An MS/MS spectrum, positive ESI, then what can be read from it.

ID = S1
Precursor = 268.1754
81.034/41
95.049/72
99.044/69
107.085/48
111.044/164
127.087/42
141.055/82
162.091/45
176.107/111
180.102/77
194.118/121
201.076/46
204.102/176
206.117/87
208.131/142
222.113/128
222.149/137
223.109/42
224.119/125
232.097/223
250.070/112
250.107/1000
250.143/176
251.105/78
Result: The ion is C11H26NO6+. A better scan would help confirm this. tR 107 s.

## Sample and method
Study organism: Coral reef
Study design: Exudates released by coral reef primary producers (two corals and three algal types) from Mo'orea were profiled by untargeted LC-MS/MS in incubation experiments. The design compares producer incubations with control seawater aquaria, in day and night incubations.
Setting: coral reef, Mo'orea (mesocosm incubation)
Material: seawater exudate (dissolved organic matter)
Dataset: IIN - Coral Reef Metabolites Moorea
MassIVE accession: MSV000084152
